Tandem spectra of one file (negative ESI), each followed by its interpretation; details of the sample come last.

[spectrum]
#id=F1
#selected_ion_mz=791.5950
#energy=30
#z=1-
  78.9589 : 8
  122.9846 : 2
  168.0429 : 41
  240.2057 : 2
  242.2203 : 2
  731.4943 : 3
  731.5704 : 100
A weak lead: SM 36:1;O3, C41H83N2O7P, [M+HCOO]-. RT = 708 s.
Peak formulas, by exact mass: 78.9589 O3P- | 168.0429 C4H11NO4P- | 731.5704 C40H80N2O7P- (loss of C2H4O2)

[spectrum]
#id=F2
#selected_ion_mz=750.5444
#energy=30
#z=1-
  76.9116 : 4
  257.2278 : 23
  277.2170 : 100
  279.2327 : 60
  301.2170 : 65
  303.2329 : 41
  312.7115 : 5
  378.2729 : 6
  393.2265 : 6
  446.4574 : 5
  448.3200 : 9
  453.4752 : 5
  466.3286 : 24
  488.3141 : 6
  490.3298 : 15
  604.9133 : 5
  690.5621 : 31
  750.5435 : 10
Likely the lipid PE O-38:5 (C43H78NO7P, [M-H]-). RT = 708 s.
Peak formulas, by exact mass: 257.2278 C19H29- | 277.2170 C18H29O2- | 279.2327 C18H31O2- | 301.2170 C20H29O2- | 303.2329 C20H31O2- | 448.3200 C23H47NO5P- | 466.3286 C23H49NO6P- | 488.3141 C25H47NO6P- | 490.3298 C25H49NO6P- | 750.5435 C43H77NO7P- precursor

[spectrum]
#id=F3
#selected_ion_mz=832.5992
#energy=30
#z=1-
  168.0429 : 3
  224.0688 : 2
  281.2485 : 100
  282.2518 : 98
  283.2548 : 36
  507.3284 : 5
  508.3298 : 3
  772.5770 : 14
Likely formula C44H84NO8P ([M+HCOO]-, ion C45H85NO10P-). Class: Glycerophospholipids. What was isolated is the M+2 isotope of that ion. RT = 708 s

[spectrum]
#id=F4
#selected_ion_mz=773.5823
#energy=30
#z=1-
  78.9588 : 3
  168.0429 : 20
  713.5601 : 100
Likely formula C41H81N2O6P ([M+HCOO]-, ion C42H82N2O8P-). Class: Sphingolipids. RT = 709 s.
Peak formulas, by exact mass: 168.0429 C4H11NO4P- | 713.5601 C40H78N2O6P- (loss of C2H4O2)

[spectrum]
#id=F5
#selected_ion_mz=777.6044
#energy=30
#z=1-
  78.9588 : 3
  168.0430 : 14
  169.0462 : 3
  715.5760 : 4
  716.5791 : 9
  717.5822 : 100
Likely the lipid SM 36:1;O2 (C41H83N2O6P, [M+HCOO]-). What was isolated is the M+2 isotope of that ion. RT = 710 s

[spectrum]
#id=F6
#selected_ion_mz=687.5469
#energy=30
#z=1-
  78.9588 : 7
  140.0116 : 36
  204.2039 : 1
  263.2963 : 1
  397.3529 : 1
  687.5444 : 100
Likely formula C38H77N2O6P ([M-H]-, ion C38H76N2O6P-). Class: Organic phosphoric acids and derivatives. RT = 711 s.
Peak formulas, by exact mass: 78.9588 O3P- | 140.0116 C2H7NO4P- | 687.5444 C38H76N2O6P- precursor

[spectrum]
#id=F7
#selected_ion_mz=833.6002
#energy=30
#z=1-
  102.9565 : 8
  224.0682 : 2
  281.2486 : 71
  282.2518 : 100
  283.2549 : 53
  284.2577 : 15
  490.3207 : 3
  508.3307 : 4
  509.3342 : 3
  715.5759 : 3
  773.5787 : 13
Composition C44H86N2O10P-; not identified further. This ion alone may not settle the call. RT = 711 s.
Peak formulas, by exact mass: 281.2486 C18H33O2- | 773.5787 C42H82N2O8P- (loss of C2H4O2)

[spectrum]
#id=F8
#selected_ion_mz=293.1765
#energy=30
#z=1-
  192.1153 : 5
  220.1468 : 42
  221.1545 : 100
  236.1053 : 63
Formula candidates: C17H25O4- (96% of fragment height). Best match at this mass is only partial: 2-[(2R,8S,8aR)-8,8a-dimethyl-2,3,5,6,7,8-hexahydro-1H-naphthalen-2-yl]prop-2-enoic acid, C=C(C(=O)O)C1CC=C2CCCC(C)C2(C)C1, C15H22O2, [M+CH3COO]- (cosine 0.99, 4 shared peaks). RT = 711 s

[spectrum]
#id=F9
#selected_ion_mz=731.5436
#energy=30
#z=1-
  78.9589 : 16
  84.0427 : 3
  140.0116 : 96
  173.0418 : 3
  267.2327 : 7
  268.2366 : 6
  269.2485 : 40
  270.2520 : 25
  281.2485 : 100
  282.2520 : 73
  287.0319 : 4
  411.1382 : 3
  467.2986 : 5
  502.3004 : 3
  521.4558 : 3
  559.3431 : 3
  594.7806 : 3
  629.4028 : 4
Composition C40H77NO8P-; not identified further. Class: Glycerophospholipids. What was isolated is the M+1 isotope of that ion. The spectrum may be mixed. RT = 713 s

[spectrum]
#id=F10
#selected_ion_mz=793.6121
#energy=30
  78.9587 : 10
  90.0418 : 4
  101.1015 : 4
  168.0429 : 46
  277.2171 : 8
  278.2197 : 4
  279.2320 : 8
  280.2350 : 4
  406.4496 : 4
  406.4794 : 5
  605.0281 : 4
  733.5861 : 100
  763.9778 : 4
Likely the lipid SM 36:0;O3 (C41H85N2O7P, [M+HCOO]-). RT = 715 s.
Peak formulas, by exact mass: 78.9587 O3P- | 168.0429 C4H11NO4P- | 277.2171 C18H29O2- | 279.2320 C18H31O2- | 733.5861 C40H82N2O7P- (loss of C2H4O2)

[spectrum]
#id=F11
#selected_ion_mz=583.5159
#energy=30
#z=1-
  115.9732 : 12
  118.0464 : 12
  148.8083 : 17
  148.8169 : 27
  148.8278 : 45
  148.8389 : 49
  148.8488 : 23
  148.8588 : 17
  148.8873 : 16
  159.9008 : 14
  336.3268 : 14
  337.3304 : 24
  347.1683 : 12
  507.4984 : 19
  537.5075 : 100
Tentative composition C35H68NO5-. What was isolated is the M+1 isotope of that ion. RT = 715 s

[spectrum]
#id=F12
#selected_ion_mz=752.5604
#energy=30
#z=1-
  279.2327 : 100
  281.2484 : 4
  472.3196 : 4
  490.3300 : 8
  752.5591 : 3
A weak lead: PE O-38:4, C43H80NO7P, [M-H]-. RT = 717 s.
Peak formulas, by exact mass: 279.2327 C18H31O2- | 490.3300 C25H49NO6P- | 752.5591 C43H79NO7P- precursor

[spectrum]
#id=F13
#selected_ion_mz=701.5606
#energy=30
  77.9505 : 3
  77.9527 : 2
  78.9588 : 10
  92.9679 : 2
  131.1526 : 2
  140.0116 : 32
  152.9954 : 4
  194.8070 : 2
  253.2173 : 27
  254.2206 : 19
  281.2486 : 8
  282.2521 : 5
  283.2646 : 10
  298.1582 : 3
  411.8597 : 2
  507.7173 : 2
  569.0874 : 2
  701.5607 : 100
A weak lead: PE-Cer 37:1;O2, C39H79N2O6P, [M-H]-. This ion alone may not settle the call. RT = 717 s.
Peak formulas, by exact mass: 78.9588 O3P- | 140.0116 C2H7NO4P- | 152.9954 C3H6O5P- | 253.2173 C16H29O2- | 281.2486 C18H33O2- | 283.2646 C18H35O2- | 701.5607 C39H78N2O6P- precursor

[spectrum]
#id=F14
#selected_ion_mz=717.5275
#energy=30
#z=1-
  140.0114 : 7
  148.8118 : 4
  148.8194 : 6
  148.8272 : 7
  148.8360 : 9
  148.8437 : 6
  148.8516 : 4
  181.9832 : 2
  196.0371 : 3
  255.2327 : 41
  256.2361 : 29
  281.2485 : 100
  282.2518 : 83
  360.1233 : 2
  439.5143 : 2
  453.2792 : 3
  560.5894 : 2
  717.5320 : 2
A weak lead: PE 34:1, C39H76NO8P, [M-H]-. What was isolated is the M+1 isotope of that ion. RT = 717 s

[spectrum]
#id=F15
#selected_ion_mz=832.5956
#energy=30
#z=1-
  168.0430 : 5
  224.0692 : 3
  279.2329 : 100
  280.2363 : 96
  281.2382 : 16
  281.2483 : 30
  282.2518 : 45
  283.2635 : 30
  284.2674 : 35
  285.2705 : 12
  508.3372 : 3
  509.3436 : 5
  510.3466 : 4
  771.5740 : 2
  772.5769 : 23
Tentative composition C45H85NO10P-. What was isolated is the M+2 isotope of that ion. RT = 718 s

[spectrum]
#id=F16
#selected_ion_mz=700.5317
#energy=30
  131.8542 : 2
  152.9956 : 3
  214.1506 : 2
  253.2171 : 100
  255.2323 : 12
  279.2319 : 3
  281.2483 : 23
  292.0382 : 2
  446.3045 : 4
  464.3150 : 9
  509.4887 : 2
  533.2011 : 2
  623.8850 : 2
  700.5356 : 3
Likely formula C39H76NO7P ([M-H]-, ion C39H75NO7P-). Class: Glycerophospholipids. RT = 719 s.
Peak formulas, by exact mass: 253.2171 C16H29O2- | 255.2323 C16H31O2- | 281.2483 C18H33O2- | 464.3150 C23H47NO6P- | 700.5356 C39H75NO7P- precursor

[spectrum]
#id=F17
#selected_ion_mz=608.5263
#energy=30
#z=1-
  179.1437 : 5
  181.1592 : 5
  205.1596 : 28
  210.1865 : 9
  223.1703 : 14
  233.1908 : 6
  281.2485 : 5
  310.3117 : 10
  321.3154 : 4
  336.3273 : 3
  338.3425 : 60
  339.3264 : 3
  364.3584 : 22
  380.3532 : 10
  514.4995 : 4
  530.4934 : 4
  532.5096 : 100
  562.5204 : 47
Tentative composition C37H70NO5-. RT = 719 s.
Peak formulas, by exact mass: 179.1437 C12H19O- | 181.1592 C12H21O- | 205.1596 C14H21O- | 210.1865 C13H24NO- | 223.1703 C14H23O2- | 233.1908 C16H25O- | 281.2485 C18H33O2- | 310.3117 C20H40NO- | 338.3425 C22H44NO- | 364.3584 C24H46NO- | 380.3532 C24H46NO2- | 532.5096 C35H66NO2- (loss of C2H4O3) | 562.5204 C36H68NO3- (loss of CH2O2)

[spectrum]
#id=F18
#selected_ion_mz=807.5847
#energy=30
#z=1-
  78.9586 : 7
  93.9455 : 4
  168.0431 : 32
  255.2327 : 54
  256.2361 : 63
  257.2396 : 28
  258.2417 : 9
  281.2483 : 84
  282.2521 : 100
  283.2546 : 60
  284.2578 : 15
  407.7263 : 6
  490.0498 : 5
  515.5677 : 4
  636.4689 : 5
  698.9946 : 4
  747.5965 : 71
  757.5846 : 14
Tentative composition C42H84N2O10P-. This ion alone may not settle the call. RT = 720 s

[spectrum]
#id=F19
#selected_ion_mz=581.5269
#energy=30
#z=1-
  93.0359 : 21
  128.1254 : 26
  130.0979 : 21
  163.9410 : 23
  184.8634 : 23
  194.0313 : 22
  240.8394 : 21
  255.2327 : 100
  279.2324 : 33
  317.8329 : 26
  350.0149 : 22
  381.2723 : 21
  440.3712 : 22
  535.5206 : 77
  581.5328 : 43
Tentative composition C35H69N2O4-. A better scan would help confirm this. RT = 720 s

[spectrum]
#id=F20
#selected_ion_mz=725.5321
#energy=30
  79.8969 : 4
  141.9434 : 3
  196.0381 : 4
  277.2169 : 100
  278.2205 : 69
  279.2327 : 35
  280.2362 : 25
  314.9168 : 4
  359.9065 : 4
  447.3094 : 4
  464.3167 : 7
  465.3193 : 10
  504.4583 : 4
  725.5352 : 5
Likely the lipid PE O-36:4 (C41H76NO7P, [M-H]-). What was isolated is the M+1 isotope of that ion. RT = 721 s

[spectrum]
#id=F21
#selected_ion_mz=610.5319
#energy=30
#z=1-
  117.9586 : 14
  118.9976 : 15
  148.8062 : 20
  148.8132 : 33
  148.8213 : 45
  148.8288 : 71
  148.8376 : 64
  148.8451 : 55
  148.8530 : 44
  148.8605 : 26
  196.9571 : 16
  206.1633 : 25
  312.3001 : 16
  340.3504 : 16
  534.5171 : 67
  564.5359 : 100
Reads as inorganic or metal-containing ion. RT = 721 s

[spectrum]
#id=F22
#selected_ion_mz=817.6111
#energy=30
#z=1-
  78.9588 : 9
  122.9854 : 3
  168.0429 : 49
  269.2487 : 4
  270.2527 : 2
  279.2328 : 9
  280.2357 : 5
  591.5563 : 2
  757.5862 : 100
Likely the lipid SM 38:2;O3 (C43H85N2O7P, [M+HCOO]-). RT = 721 s.
Peak formulas, by exact mass: 78.9588 O3P- | 168.0429 C4H11NO4P- | 279.2328 C18H31O2- | 757.5862 C42H82N2O7P- (loss of C2H4O2)

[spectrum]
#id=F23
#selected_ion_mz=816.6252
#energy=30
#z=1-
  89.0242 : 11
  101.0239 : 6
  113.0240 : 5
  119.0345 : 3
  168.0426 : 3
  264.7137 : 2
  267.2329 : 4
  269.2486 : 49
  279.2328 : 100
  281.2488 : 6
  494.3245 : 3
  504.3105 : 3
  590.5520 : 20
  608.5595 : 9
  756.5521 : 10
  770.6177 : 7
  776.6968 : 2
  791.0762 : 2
Tentative composition C45H86NO11-. The spectrum may be mixed. RT = 722 s.
Peak formulas, by exact mass: 89.0242 C3H5O3- | 101.0239 C4H5O3- | 113.0240 C5H5O3- | 269.2486 C17H33O2- | 279.2328 C18H31O2- | 281.2488 C18H33O2- | 590.5520 C38H72NO3- | 608.5595 C38H74NO4- | 770.6177 C44H84NO9- (loss of CH2O2)

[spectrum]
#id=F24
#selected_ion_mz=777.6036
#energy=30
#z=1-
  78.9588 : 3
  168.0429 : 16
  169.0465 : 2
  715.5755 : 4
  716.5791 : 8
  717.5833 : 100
Likely the lipid SM 36:1;O2 (C41H83N2O6P, [M+HCOO]-). What was isolated is the M+2 isotope of that ion. RT = 723 s

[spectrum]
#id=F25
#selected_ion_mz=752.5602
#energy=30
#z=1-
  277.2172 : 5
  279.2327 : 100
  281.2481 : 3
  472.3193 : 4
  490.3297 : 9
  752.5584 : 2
A weak lead: PE O-38:4, C43H80NO7P, [M-H]-. RT = 723 s.
Peak formulas, by exact mass: 277.2172 C18H29O2- | 279.2327 C18H31O2- | 490.3297 C25H49NO6P- | 752.5584 C43H79NO7P- precursor

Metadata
Organism or sample type: Helicoverpa armigera
Acquired on: Thermo Fusion Tribrid Orbitrap
Preparation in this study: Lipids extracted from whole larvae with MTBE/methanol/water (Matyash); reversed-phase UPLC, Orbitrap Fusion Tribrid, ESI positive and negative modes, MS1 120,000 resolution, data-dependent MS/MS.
Treatment: artificial diet (control)
Time: early response (0.5-6 h)
Medium: artificial diet
Method: negative mode
Material: whole larvae
Dataset: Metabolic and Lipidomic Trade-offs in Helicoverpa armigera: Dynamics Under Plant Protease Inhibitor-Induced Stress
